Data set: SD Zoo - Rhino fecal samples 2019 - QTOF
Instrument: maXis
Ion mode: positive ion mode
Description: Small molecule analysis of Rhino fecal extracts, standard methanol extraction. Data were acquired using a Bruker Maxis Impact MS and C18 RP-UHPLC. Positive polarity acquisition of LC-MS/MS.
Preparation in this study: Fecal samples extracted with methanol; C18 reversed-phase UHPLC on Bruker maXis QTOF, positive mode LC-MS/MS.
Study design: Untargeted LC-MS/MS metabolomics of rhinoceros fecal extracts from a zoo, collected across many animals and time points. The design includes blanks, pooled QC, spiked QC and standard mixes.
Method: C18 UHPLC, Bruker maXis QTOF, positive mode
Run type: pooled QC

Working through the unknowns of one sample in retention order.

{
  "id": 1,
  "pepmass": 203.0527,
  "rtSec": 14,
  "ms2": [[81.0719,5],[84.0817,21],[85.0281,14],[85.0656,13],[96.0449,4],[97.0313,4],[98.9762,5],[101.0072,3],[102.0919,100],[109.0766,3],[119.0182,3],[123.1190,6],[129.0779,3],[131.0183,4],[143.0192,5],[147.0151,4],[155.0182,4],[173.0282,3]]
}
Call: No formula scored well. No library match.

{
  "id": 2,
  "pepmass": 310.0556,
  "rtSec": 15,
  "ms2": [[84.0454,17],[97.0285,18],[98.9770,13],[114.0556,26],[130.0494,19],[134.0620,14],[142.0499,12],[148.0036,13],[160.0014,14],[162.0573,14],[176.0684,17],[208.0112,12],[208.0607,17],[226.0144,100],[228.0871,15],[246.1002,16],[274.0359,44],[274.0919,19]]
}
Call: Mass differences fit 2 H2O to 274.0359, C6H10O5 to 148.0036. Formula candidates: C13H12NO8+ (48% of fragment height). If C13H12NO8+: assigned ions: 274.0359 C13H8NO6+, 208.0607 C10H10NO4+, 142.0499 C6H8NO3+, 130.0494 C5H8NO3+, 114.0556 C5H8NO2+, 97.0285 C5H5O2+, 84.0454 C4H6NO+. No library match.

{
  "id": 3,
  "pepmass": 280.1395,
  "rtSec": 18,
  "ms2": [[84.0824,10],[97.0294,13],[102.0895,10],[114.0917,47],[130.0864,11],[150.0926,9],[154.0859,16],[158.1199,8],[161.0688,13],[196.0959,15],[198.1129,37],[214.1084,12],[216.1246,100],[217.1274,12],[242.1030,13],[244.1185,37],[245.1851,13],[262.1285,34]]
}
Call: Likely formula C11H21NO7 ([M+H]+, ion C11H22NO7+). (p = 0.94).
Peak assignments: m/z 262.1285 C11H20NO6+ (H2O lost); m/z 244.1185 C11H18NO5+ (2 H2O lost); m/z 214.1084 C10H16NO4+ (CH6O3 lost); m/z 198.1129 C10H16NO3+ (CH6O4 lost); m/z 154.0859 C8H12NO2+; m/z 150.0926 C9H12NO+; m/z 130.0864 C6H12NO2+; m/z 114.0917 C6H12NO+; m/z 97.0294 C5H5O2+
Possible structures for C11H21NO7 [M+H]+ (probability): 0.22 CC(C)C(NCC(=O)C(O)C(O)C(O)CO)C(=O)O; 0.20 N-(1-Deoxy-1-fructosyl)valine, CC(C)C(NCC1(O)OC(CO)C(O)C1O)C(=O)O; 0.19 N-(1-deoxy-fructopyranos-1-yl)-valine betaine, CC(C)C(NCC1(O)OCC(O)C(O)C1O)C(=O)O; 0.08 CC(C)C(NC(C=O)C(O)C(O)C(O)CO)C(=O)O; 0.31 not listed

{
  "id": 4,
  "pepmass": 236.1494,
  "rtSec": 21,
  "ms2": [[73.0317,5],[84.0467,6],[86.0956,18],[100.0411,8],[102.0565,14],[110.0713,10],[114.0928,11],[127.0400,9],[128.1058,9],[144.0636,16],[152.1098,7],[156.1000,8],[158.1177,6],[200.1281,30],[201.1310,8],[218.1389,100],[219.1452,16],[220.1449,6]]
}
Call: Likely formula C10H21NO5 ([M+H]+, ion C10H22NO5+). This scan alone may not settle the call. (p = 0.92).
Peak assignments: m/z 218.1389 C10H20NO4+ (H2O lost); m/z 200.1281 C10H18NO3+ (2 H2O lost); m/z 158.1177 C8H16NO2+ (C2H6O3 lost); m/z 127.0400 C6H7O3+; m/z 86.0956 C5H12N+

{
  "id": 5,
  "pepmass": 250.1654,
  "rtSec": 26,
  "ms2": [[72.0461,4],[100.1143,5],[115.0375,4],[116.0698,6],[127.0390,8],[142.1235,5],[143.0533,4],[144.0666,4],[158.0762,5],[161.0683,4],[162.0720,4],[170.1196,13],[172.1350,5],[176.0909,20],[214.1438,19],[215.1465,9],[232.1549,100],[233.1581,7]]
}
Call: Likely formula C11H23NO5 ([M+H]+, ion C11H24NO5+). This scan alone may not settle the call. (p = 0.88).
Peak assignments: m/z 232.1549 C11H22NO4+ (H2O lost); m/z 214.1438 C11H20NO3+ (2 H2O lost); m/z 142.1235 C8H16NO+; m/z 127.0390 C6H7O3+
Possible structures for C11H23NO5 [M+H]+ (probability): 0.25 3,4,5,6-tetrahydroxy-2-(pentylamino)hexanal, CCCCCNC(C=O)C(O)C(O)C(O)CO; 0.06 CC(C)CCNC(C=O)C(O)C(O)C(O)CO (in silico); 0.05 3-[butyl(methyl)amino]-6-(hydroxymethyl)oxane-2,4,5-triol, CCCCN(C)C1C(O)OC(CO)C(O)C1O; 0.04 CCCC(C)NC(C=O)C(O)C(O)C(O)CO; 0.60 not listed

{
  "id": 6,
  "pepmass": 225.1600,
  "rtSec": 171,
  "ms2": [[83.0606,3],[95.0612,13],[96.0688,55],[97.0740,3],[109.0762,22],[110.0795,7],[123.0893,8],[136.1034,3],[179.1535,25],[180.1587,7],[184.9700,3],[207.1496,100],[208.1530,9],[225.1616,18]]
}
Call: Tentatively 8-(1-methylimidazol-2-yl)octanoic acid, Cn1ccnc1CCCCCCCC(=O)O (C12H20N2O2, [M+H]+). Class: Fatty Acyls. (p = 0.50).
Peak assignments: m/z 225.1616 C12H21N2O2+ (precursor); m/z 207.1496 C12H19N2O+ (H2O lost); m/z 109.0762 C6H9N2+; m/z 95.0612 C5H7N2+
Possible structures for C12H20N2O2 [M+H]+ (probability): 0.50 8-(1-methylimidazol-2-yl)octanoic acid, Cn1ccnc1CCCCCCCC(=O)O; 0.50 not listed

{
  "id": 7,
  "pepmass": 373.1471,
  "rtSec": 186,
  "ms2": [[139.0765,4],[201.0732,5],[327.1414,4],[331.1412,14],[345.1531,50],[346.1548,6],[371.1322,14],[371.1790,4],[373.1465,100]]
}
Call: Mass differences fit CO to 345.1531. Formula candidates: C21H25O4S+ (60% of fragment height); C15H26NaO9+ (60% of fragment height). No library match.

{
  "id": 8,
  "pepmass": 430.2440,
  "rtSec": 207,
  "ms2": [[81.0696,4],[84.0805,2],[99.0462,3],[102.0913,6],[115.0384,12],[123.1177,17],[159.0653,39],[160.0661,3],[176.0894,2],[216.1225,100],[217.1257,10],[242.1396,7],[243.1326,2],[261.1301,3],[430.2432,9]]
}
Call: Likely COC(=O)CCC(=O)OCCN1C(C)(C)CC(OC(=O)CCC(=O)OC)CC1(C)C (C21H35NO8, [M+H]+). (p = 0.78).
Peak assignments: m/z 430.2432 C21H36NO8+ (precursor); m/z 242.1396 C12H20NO4+; m/z 216.1225 C10H18NO4+; m/z 159.0653 C7H11O4+ (piece *CCOC(=O)CCC(=O)OC); m/z 123.1177 C9H15+; m/z 115.0384 C5H7O3+ (piece *C(=O)CCC(=O)OC); m/z 102.0913 C5H12NO+
Possible structures for C21H35NO8 [M+H]+ (probability): 0.78 COC(=O)CCC(=O)OCCN1C(C)(C)CC(OC(=O)CCC(=O)OC)CC1(C)C; 0.22 not listed

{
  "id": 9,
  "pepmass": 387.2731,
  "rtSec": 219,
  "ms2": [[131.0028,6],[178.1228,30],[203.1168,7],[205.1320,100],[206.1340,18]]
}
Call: Tentative composition C20H36N4NaO2+. (p = 0.78).
Peak assignments: m/z 205.1320 C10H18N2NaO+; m/z 203.1168 C10H16N2NaO+; m/z 178.1228 C11H16NO+

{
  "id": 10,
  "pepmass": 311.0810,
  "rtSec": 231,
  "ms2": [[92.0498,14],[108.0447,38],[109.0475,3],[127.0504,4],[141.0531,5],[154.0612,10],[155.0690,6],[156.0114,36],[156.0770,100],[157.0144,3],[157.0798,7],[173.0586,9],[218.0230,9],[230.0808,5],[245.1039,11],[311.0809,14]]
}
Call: Likely Sulfadimethoxine, COc1cc(NS(=O)(=O)c2ccc(N)cc2)nc(OC)n1 (C12H14N4O4S, [M+H]+). Class: Benzene and substituted derivatives. (p = 0.79).
Peak assignments: m/z 311.0809 C12H15N4O4S+ (precursor); m/z 245.1039 C12H13N4O2+ (H2O2S lost); m/z 218.0230 C6H8N3O4S+ (piece *S(=O)(=O)Nc1cc(OC)nc(OC)n1); m/z 156.0770 C6H10N3O2+ (piece *Nc1cc(OC)nc(OC)n1); m/z 156.0114 C6H6NO2S+ (piece *S(=O)(=O)c1ccc(N)cc1); m/z 154.0612 C6H8N3O2+ (piece *Nc1cc(OC)nc(OC)n1); m/z 127.0504 C5H7N2O2+; m/z 108.0447 C6H6NO+; m/z 92.0498 C6H6N+ (piece *c1ccc(N)cc1)
Possible structures for C12H14N4O4S [M+H]+ (probability): 0.79 Sulfadimethoxine, COc1cc(NS(=O)(=O)c2ccc(N)cc2)nc(OC)n1; 0.09 sulphamoprine, COc1cc(OC)nc(NS(=O)(=O)c2ccc(N)cc2)n1; 0.05 Sulfadoxine, COc1ncnc(NS(=O)(=O)c2ccc(N)cc2)c1OC; 0.07 not listed

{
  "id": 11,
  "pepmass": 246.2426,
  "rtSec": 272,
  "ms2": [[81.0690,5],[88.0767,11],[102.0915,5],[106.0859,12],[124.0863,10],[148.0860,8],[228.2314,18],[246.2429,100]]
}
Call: Composition C14H32NO2+; not identified further. This scan alone may not settle the call.

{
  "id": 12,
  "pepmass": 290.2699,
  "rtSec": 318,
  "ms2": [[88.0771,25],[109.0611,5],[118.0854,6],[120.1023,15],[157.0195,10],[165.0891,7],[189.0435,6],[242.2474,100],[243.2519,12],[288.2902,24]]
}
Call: Likely formula C16H35NO3 ([M+H]+, ion C16H36NO3+). This scan alone may not settle the call. (p = 0.73).
Peak assignments: m/z 242.2474 C15H32NO+ (CH4O2 lost); m/z 120.1023 C5H14NO2+
Possible structures for C16H35NO3 [M+H]+ (probability): 0.38 N,N-bis(2-hydroxyethyl)dodecan-1-amine oxide, CCCCCCCCCCCC[N+]([O-])(CCO)CCO; 0.62 not listed

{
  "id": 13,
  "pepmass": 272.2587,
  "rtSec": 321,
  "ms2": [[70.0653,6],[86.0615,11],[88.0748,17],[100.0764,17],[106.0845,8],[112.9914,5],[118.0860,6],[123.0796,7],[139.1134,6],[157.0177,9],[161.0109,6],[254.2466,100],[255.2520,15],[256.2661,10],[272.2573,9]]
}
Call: Composition C16H34NO2+; not identified further. This scan alone may not settle the call.

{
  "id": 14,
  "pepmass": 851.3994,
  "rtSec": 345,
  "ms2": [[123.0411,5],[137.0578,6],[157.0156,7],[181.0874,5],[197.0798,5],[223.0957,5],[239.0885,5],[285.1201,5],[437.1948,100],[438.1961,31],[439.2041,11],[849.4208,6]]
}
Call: Tentative composition C48H60NaO12+. (p = 0.79).
Peak assignments: m/z 439.2041 C31H28NaO+; m/z 437.1948 C24H30NaO6+; m/z 239.0885 C10H16NaO5+

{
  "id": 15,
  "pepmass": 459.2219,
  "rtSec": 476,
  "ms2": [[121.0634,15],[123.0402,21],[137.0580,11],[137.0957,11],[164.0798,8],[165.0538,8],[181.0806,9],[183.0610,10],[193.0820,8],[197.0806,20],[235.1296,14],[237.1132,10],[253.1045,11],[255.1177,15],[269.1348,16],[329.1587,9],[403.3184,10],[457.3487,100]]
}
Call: Likely magnesium adduct ion: MgC16H38N3O8Cl+. (p = 0.85)

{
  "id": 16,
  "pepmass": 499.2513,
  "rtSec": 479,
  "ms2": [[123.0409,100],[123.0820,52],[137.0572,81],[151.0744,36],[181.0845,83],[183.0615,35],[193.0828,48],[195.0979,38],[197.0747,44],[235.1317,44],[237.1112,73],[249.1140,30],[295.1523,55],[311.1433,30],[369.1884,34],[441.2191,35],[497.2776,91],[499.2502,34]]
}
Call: No formula scored well. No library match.

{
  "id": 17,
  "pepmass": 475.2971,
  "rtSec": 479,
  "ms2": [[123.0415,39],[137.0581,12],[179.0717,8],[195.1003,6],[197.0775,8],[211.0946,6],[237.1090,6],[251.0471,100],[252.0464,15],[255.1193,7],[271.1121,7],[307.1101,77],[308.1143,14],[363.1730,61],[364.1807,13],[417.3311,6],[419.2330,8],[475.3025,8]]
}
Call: Likely formula C28H43O4P ([M+H]+, ion C28H44O4P+). (p = 0.86).
Peak assignments: m/z 475.3025 C28H44O4P+ (precursor); m/z 364.1807 C20H29O4P+•; m/z 363.1730 C20H28O4P+; m/z 307.1101 C16H20O4P+; m/z 251.0471 C12H12O4P+
Possible structures for C28H43O4P [M+H]+ (probability): 0.30 bis(2,4-ditert-butylphenyl) hydrogen phosphate, CC(C)(C)c1ccc(OP(=O)(O)Oc2ccc(C(C)(C)C)cc2C(C)(C)C)c(C(C)(C)C)c1; 0.07 bis(2,6-ditert-butylphenyl) hydrogen phosphate, CC(C)(C)c1cccc(C(C)(C)C)c1OP(=O)(O)Oc1c(C(C)(C)C)cccc1C(C)(C)C; 0.04 CC(C)(C)CC(C)(C)c1ccc(OP(=O)(O)Oc2ccc(C(C)(C)CC(C)(C)C)cc2)cc1; 0.03 bis(3,5-ditert-butylphenyl) hydrogen phosphate, CC(C)(C)c1cc(OP(=O)(O)Oc2cc(C(C)(C)C)cc(C(C)(C)C)c2)cc(C(C)(C)C)c1; 0.56 not listed

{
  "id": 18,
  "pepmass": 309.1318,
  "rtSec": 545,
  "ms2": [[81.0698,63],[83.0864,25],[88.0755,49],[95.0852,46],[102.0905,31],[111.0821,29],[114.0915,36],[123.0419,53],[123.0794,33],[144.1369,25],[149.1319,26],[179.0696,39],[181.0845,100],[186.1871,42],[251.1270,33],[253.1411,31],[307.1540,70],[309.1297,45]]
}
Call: Tentative composition C14H22NaO6+. This scan alone may not settle the call. (p = 0.73).
Peak assignments: m/z 309.1297 C14H22NaO6+ (precursor); m/z 253.1411 C12H22NaO4+ (C2O2 lost); m/z 149.1319 C11H17+; m/z 95.0852 C7H11+; m/z 83.0864 C6H11+; m/z 81.0698 C6H9+

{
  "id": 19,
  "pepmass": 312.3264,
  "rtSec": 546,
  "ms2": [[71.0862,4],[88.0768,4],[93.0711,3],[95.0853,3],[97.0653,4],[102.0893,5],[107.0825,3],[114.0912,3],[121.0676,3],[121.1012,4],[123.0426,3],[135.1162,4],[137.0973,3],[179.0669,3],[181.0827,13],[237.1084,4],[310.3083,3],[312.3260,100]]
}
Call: Tentative composition C20H42NO+.

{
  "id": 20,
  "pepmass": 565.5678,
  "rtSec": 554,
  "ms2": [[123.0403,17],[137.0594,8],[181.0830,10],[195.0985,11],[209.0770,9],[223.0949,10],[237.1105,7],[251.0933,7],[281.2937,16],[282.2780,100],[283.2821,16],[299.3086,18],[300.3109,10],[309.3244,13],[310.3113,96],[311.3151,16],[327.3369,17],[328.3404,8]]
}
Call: Tentative composition C36H73N2O2+. This scan alone may not settle the call.

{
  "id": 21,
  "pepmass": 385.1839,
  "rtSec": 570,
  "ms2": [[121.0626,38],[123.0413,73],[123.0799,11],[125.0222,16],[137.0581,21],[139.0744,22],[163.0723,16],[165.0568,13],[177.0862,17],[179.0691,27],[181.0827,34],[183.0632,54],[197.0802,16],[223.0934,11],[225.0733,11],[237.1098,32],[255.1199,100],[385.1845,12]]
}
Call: Tentative composition C17H30NaO8+. (p = 0.60).
Peak assignments: m/z 385.1845 C17H30NaO8+ (precursor); m/z 225.0733 C9H14NaO5+; m/z 123.0799 C8H11O+

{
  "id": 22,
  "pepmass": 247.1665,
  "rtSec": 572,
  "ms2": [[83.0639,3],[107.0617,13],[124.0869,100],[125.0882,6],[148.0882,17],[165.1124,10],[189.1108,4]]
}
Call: Tentative composition C12H19N6+. The call may need more than this one scan. (p = 0.80).
Peak assignments: m/z 148.0882 C8H10N3+ (C4H9N3 lost); m/z 124.0869 C6H10N3+

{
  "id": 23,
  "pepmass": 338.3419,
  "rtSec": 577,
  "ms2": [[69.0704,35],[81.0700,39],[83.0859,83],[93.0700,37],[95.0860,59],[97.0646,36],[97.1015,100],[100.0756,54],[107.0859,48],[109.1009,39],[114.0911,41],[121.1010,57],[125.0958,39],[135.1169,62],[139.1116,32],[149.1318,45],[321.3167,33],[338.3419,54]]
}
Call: Likely formula C22H43NO ([M+H]+, ion C22H44NO+). Class: Fatty Acyls. (p = 0.96).
Peak assignments: m/z 338.3419 C22H44NO+ (precursor); m/z 321.3167 C22H41O+ (NH3 lost); m/z 149.1318 C11H17+; m/z 139.1116 C9H15O+; m/z 135.1169 C10H15+; m/z 125.0958 C8H13O+; m/z 121.1010 C9H13+; m/z 114.0911 C6H12NO+; m/z 109.1009 C8H13+; m/z 107.0859 C8H11+; m/z 100.0756 C5H10NO+; m/z 97.1015 C7H13+; m/z 97.0646 C6H9O+; m/z 95.0860 C7H11+; m/z 93.0700 C7H9+; m/z 83.0859 C6H11+; m/z 81.0700 C6H9+; m/z 69.0704 C5H9+

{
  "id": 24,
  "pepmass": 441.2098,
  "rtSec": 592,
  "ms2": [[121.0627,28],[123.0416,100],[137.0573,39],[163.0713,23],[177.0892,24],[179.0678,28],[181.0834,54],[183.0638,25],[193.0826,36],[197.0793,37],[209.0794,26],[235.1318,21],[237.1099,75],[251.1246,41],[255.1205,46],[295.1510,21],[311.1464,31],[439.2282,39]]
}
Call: Likely formula C20H34O9 ([M+Na]+, ion C20H34NaO9+). This scan alone may not settle the call. (p = 0.79).
Peak assignments: m/z 311.1464 C14H24NaO6+

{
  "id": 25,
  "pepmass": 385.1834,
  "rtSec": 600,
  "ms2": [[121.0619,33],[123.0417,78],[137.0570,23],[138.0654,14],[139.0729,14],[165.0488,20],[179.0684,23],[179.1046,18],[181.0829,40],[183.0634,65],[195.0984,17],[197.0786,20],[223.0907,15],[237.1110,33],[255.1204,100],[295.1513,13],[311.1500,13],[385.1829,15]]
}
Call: Tentative composition C17H30NaO8+. (p = 0.60).
Peak assignments: m/z 385.1829 C17H30NaO8+ (precursor); m/z 311.1500 C16H23O6+ (CH7NaO2 lost); m/z 179.1046 C9H16NaO2+; m/z 139.0729 C6H12NaO2+
